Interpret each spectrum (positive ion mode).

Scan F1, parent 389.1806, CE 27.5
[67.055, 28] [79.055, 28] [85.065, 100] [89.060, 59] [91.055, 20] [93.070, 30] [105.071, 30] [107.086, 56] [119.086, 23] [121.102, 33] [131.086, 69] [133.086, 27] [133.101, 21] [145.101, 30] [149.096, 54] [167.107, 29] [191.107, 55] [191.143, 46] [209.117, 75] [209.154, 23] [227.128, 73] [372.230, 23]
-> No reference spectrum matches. Formula: undetermined. Losses from the precursor: C6H10O5 to 227.128, C6H12O6 to 209.117. Small ions: 149.096 C10H13O+, 145.101 C11H13+, 133.101 C10H13+, 133.086 C6H13O3+, 131.086 C10H11+, 119.086 C9H11+, 107.086 C8H11+, 105.071 C8H9+, 93.070 C7H9+. Possible markers: 133.086 (polyethylene glycol unit).

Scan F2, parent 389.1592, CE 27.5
[55.019, 24](C3H3O+) [103.055, 19](C8H7+) [131.049, 42](C9H7O+) [137.060, 48](C8H9O2+) [167.071, 22](C9H11O3+) [175.076, 47](C11H11O2+) [177.055, 26](C10H9O3+) [181.050, 100](C9H9O4+) [183.065, 17](C9H11O4+) [189.091, 37](C12H13O2+) [209.081, 31](C11H13O4+) [219.101, 68](C13H15O3+) [241.098, 28] [255.114, 25] [277.087, 27](C18H13O3+) [283.108, 34] [311.100, 22] [329.113, 64] [339.125, 22] [357.108, 45] [371.149, 79](C21H23O6+) [389.157, 30](precursor)
-> [M+H]+ of C21H24O7; probably Medioresil, COc1cc(C2OCC3C(c4cc(OC)c(O)c(OC)c4)OCC23)ccc1O or a near isomer. (p = 0.76).
Structure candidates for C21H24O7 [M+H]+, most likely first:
- 0.19 Medioresil, COc1cc(C2OCC3C(c4cc(OC)c(O)c(OC)c4)OCC23)ccc1O
- 0.81 something else

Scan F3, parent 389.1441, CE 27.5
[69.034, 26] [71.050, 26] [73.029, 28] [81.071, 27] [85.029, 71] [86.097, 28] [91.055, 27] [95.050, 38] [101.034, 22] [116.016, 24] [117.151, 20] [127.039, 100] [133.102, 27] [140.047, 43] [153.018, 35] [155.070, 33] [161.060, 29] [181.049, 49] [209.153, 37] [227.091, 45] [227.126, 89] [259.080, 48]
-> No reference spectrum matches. Formula: undetermined. Losses from the precursor: C6H10O5 to 227.091. Small ions: 133.102 C10H13+, 127.039 C6H7O3+, 86.097 C5H12N+. Possible markers: 86.097 (leucine or isoleucine immonium).

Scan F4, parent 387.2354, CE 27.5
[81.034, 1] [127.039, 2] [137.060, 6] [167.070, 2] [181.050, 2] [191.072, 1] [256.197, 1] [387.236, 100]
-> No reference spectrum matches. Formula candidates: C18H36NaO7+ (score 0.63, explains 82%). If right, neutral C18H36O7, [M+Na]+. Under C18H36NaO7+: peaks explained: 167.070 C9H11O3+, 137.060 C8H9O2+, 127.039 C6H7O3+, 81.034 C5H5O+.

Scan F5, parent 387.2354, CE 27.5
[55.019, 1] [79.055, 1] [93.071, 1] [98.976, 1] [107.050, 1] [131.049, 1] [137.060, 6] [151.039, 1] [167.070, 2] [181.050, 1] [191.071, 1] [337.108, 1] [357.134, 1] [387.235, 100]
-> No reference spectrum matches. Formula candidates: C18H36NaO7+ (score 0.48, explains 58%). Small ions: 167.070 C9H11O3+, 137.060 C8H9O2+, 107.050 C7H7O+.

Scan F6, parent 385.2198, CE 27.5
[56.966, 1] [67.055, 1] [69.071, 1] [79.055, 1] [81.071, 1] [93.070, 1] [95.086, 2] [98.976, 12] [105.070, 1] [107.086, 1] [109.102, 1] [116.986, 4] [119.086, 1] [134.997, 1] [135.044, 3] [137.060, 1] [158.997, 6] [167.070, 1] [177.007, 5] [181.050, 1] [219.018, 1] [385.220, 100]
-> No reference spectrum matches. Formula: undetermined. Small ions: 137.060 C8H9O2+, 119.086 C9H11+, 109.102 C8H13+, 107.086 C8H11+, 105.070 C8H9+, 95.086 C7H11+, 93.070 C7H9+.

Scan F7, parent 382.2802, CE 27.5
[55.055, 85](C4H7+) [67.055, 26](C5H7+) [69.071, 100](C5H9+) [81.034, 19](C5H5O+) [83.086, 84](C6H11+) [85.029, 39](C4H5O2+) [97.102, 71](C7H13+) [98.976, 22] [111.117, 65](C8H15+) [149.024, 24] [153.044, 17] [185.191, 95](C12H25O+) [193.050, 44] [345.818, 16]
-> C18H40NO7+; most likely C18H36O7 as [M+NH4]+. No structure assigned. Class: Fatty Acyls. (p = 0.77).

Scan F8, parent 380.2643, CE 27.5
[56.966, 18] [61.029, 12](C2H5O2+) [67.055, 12](C5H7+) [69.034, 9](C4H5O+) [70.997, 9] [71.086, 78](C5H11+) [81.034, 18](C5H5O+) [81.070, 20](C6H9+) [83.086, 12](C6H11+) [85.029, 25](C4H5O2+) [91.055, 9](C7H7+) [95.086, 20](C7H11+) [97.029, 11](C5H5O2+) [99.081, 84](C6H11O+) [109.101, 15](C8H13+) [165.163, 9](C12H21+) [183.174, 81](C12H23O+) [201.185, 100](C12H25O2+) [267.091, 45] [285.101, 30] [299.117, 9] [339.146, 11]
-> C18H38NO7+; most likely C18H34O7 as [M+NH4]+. No structure assigned. (p = 0.75).
Structure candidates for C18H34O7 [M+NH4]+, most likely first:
- 0.30 CCCCCCCCCCCC(=O)OC1OC(CO)C(O)C(O)C1O
- 0.05 CCCCCCCCCCCC(=O)OCC1OC(O)C(O)C(O)C1O
- 0.65 something else

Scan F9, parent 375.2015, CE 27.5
[55.055, 16](C4H7+) [67.055, 11](C5H7+) [69.034, 17](C4H5O+) [71.050, 17](C4H7O+) [81.071, 12](C6H9+) [83.086, 8](C6H11+) [85.029, 30](C4H5O2+) [93.070, 8](C7H9+) [97.029, 12](C5H5O2+) [97.065, 26](C6H9O+) [97.102, 12](C7H13+) [107.086, 8](C8H11+) [125.096, 12](C8H13O+) [127.039, 7](C6H7O3+) [137.060, 25](C8H9O2+) [163.075, 8](C10H11O2+) [167.071, 17](C9H11O3+) [177.091, 13](C11H13O2+) [185.071, 41] [195.138, 16](C12H19O2+) [213.066, 25] [213.149, 100](C12H21O3+)
-> C18H31O8+; most likely C18H30O8 as [M+H]+. No structure assigned. (p = 0.82).

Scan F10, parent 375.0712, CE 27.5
[199.039, 2](C12H7O3+) [215.034, 3](C12H7O4+) [227.033, 2](C13H7O4+) [243.029, 6](C13H7O5+) [245.044, 2] [258.053, 3](C14H10O5+•) [271.024, 6] [286.047, 2](C15H10O6+•) [289.035, 2](C14H9O7+) [299.018, 4] [301.034, 4](C15H9O7+) [302.006, 5] [314.042, 2] [317.029, 5](C15H9O8+) [329.029, 7](C16H9O8+) [342.037, 18](C17H10O8+•) [344.053, 4](C17H12O8+•) [345.024, 11](C16H9O9+) [359.040, 4](C17H11O9+) [360.047, 20](C17H12O9+•) [370.162, 2] [375.071, 100](precursor)
-> Tentatively COc1cc2c(=O)oc3c(OC)c(OC)c(O)c4c(=O)oc(c1OC)c2c34 or a related isomer (C18H14O9, [M+H]+). Class: Tannins. (p = 0.51).

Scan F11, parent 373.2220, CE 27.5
[55.055, 7](C4H7+) [67.055, 17](C5H7+) [69.071, 11](C5H9+) [81.071, 25](C6H9+) [83.049, 8](C5H7O+) [85.029, 8](C4H5O2+) [95.086, 35](C7H11+) [107.086, 26](C8H11+) [109.065, 7](C7H9O+) [109.102, 100](C8H13+) [119.086, 46](C9H11+) [121.101, 9](C9H13+) [123.117, 9](C9H15+) [133.101, 18](C10H13+) [135.117, 100](C10H15+) [137.096, 12](C9H13O+) [149.132, 7](C11H17+) [151.111, 10](C10H15O+) [151.149, 10](C11H19+) [175.148, 44](C13H19+) [193.159, 59](C13H21O+) [211.169, 48](C13H23O2+)
-> C19H33O7+; most likely C19H32O7 as [M+H]+. No structure assigned. Class: Fatty Acyls. (p = 0.97).
Structure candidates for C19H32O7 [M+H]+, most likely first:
- 0.12 CC1=CC(=O)CC(C)(C)C1CCC(C)OC1OC(CO)C(O)C(O)C1O
- 0.88 something else

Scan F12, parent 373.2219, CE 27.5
[56.989, 10] [60.037, 10] [67.055, 22](C5H7+) [69.034, 9](C4H5O+) [69.071, 16](C5H9+) [70.915, 23] [81.071, 21](C6H9+) [95.086, 23](C7H11+) [105.070, 12](C8H9+) [109.102, 93](C8H13+) [119.086, 24](C9H11+) [133.101, 20](C10H13+) [135.117, 100](C10H15+) [175.149, 37](C13H19+) [184.194, 12] [193.159, 41](C13H21O+) [211.170, 34](C13H23O2+) [223.983, 11]
-> C19H33O7+; most likely C19H32O7 as [M+H]+. No structure assigned. (p = 0.93).
Structure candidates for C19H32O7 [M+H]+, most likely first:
- 0.12 CC1=CC(=O)CC(C)(C)C1CCC(C)OC1OC(CO)C(O)C(O)C1O
- 0.88 something else

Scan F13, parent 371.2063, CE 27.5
[85.029, 15](C4H5O2+) [95.050, 18](C6H7O+) [105.070, 19](C8H9+) [107.086, 12](C8H11+) [129.070, 20](C10H9+) [133.065, 15](C9H9O+) [133.101, 26](C10H13+) [137.060, 24](C8H9O2+) [147.117, 15](C11H15+) [151.075, 16](C9H11O2+) [153.018, 12](C7H5O4+) [161.059, 18](C10H9O2+) [167.071, 27](C9H11O3+) [173.132, 12](C13H17+) [181.050, 100](C9H9O4+) [189.091, 20](C12H13O2+) [191.143, 36](C13H19O+) [209.153, 32](C13H21O2+) [221.080, 24] [261.091, 13] [293.117, 11] [339.122, 24]
-> Best ion formula, uncertain: C19H31O7+. (p = 0.51).

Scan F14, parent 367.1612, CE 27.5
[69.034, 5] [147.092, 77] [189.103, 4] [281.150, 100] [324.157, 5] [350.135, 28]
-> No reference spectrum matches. Formula candidates: C16H23N4O6+ (score 0.88, explains 80%). If right, neutral C16H22N4O6, [M+H]+. Under C16H23N4O6+: main product ions: 350.135 C16H20N3O6+, 324.157 C15H22N3O5+, 281.150 C14H21N2O4+, 189.103 C11H13N2O+, 147.092 C9H11N2+, 69.034 C4H5O+. Losses from the precursor: NH3 to 350.135.

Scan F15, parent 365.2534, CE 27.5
[55.055, 64](C4H7+) [56.966, 29] [69.034, 29](C4H5O+) [69.071, 100](C5H9+) [81.071, 38](C6H9+) [83.086, 67](C6H11+) [85.029, 32](C4H5O2+) [93.070, 29](C7H9+) [95.086, 31](C7H11+) [97.102, 77](C7H13+) [98.976, 52] [105.070, 38](C8H9+) [107.086, 24](C8H11+) [109.102, 30](C8H13+) [111.117, 48](C8H15+) [119.086, 35](C9H11+) [133.102, 26](C10H13+) [145.101, 22](C11H13+) [158.997, 26] [185.190, 42](C12H25O+) [267.090, 23] [285.101, 26]
-> C18H37O7+; most likely C18H36O7 as [M+H]+. No structure assigned. (p = 0.76).

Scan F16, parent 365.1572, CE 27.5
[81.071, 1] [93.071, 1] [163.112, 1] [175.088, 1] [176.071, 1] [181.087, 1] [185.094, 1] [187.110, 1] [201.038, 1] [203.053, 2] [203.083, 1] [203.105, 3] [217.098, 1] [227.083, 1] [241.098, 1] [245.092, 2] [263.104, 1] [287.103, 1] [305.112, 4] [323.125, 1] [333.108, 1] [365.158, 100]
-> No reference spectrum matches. Formula: undetermined. Losses from the precursor: C6H10O5 to 203.105, C6H12O6 to 185.094. Small ions: 163.112 C11H15O+.

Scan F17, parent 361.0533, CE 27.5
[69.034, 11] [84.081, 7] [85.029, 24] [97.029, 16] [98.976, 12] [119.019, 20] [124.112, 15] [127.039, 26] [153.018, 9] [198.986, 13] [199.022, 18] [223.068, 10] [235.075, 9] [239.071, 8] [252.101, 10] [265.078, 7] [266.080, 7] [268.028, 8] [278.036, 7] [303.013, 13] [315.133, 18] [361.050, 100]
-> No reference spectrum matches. Formula: undetermined. Small ions: 127.039 C6H7O3+, 124.112 C8H14N+, 97.029 C5H5O2+, 84.081 C5H10N+. Possible markers: 84.081 (lysine or pipecolate immonium).

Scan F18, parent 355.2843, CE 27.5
[55.055, 57](C4H7+) [67.055, 85](C5H7+) [69.071, 67](C5H9+) [79.055, 32](C6H7+) [81.071, 96](C6H9+) [83.086, 47](C6H11+) [91.054, 20](C7H7+) [93.071, 43](C7H9+) [95.086, 100](C7H11+) [97.102, 25](C7H13+) [105.070, 19](C8H9+) [107.086, 30](C8H11+) [109.102, 48](C8H13+) [119.086, 20](C9H11+) [121.102, 34](C9H13+) [123.117, 24](C9H15+) [133.101, 21](C10H13+) [135.117, 24](C10H15+) [245.227, 30](C18H29+) [263.237, 32](C18H31O+) [337.274, 21](C21H37O3+) [355.284, 49](precursor)
-> C21H39O4+; most likely C21H38O4 as [M+H]+. No structure assigned. (p = 0.94).

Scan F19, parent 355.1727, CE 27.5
[69.034, 1](C4H5O+) [81.034, 1](C5H5O+) [81.071, 1](C6H9+) [91.054, 1](C7H7+) [95.086, 1](C7H11+) [103.055, 1](C8H7+) [105.070, 1](C8H9+) [109.101, 1](C8H13+) [121.065, 1](C8H9O+) [131.050, 1](C9H7O+) [133.065, 1](C9H9O+) [137.060, 1](C8H9O2+) [151.076, 1](C9H11O2+) [161.060, 1](C10H9O2+) [163.076, 2](C10H11O2+) [167.070, 1](C9H11O3+) [181.086, 1](C10H13O3+) [193.086, 1](C11H13O3+) [193.120, 1](C10H18NaO2+) [203.053, 2](C6H12NaO6+) [355.173, 100](precursor)
-> Best ion formula, uncertain: C16H28NaO7+. The call may need more than this one scan. (p = 0.65).

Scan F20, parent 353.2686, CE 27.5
[67.055, 92](C5H7+) [69.071, 14](C5H9+) [79.055, 41](C6H7+) [81.071, 100](C6H9+) [91.055, 20](C7H7+) [93.070, 56](C7H9+) [95.086, 71](C7H11+) [105.070, 17](C8H9+) [107.086, 34](C8H11+) [109.102, 36](C8H13+) [119.086, 15](C9H11+) [121.101, 32](C9H13+) [123.117, 20](C9H15+) [131.086, 19](C10H11+) [135.117, 26](C10H15+) [145.101, 14](C11H13+) [149.133, 19](C11H17+) [163.148, 14](C12H19+) [173.133, 16](C13H17+) [243.211, 20](C18H27+) [261.221, 85](C18H29O+) [353.268, 21](precursor)
-> A weak lead: MG 18:3, C21H36O4, [M+H]+. (p = 0.57).

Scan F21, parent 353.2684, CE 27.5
[55.055, 14](C4H7+) [67.055, 94](C5H7+) [69.071, 15](C5H9+) [79.055, 42](C6H7+) [81.071, 100](C6H9+) [91.055, 23](C7H7+) [93.071, 58](C7H9+) [95.086, 72](C7H11+) [105.070, 19](C8H9+) [107.086, 36](C8H11+) [109.102, 35](C8H13+) [119.086, 14](C9H11+) [121.102, 29](C9H13+) [123.117, 16](C9H15+) [131.086, 17](C10H11+) [135.117, 30](C10H15+) [149.133, 15](C11H17+) [159.116, 13](C12H15+) [173.132, 13](C13H17+) [243.212, 17] [261.221, 74](C18H29O+) [353.269, 14](precursor)
-> A weak lead: MG 18:3, C21H36O4, [M+H]+. (p = 0.57).

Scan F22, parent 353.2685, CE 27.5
[55.055, 14](C4H7+) [67.055, 100](C5H7+) [69.071, 12](C5H9+) [79.055, 43](C6H7+) [81.071, 91](C6H9+) [91.055, 15](C7H7+) [93.071, 47](C7H9+) [95.086, 61](C7H11+) [107.086, 32](C8H11+) [109.102, 31](C8H13+) [119.086, 13](C9H11+) [121.101, 27](C9H13+) [123.117, 16](C9H15+) [131.086, 17](C10H11+) [135.117, 17](C10H15+) [145.102, 15](C11H13+) [149.133, 13](C11H17+) [159.117, 12](C12H15+) [173.133, 13](C13H17+) [243.211, 18](C18H27+) [261.221, 70](C18H29O+) [353.270, 18](precursor)
-> A weak lead: MG 18:3, C21H36O4, [M+H]+. (p = 0.57).

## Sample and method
Species named by the depositors: Punica granatum
Mass spectrometer: Q Exactive
Project: Reference metabolome of Punica granatum, several tissues, redundant spectra removed
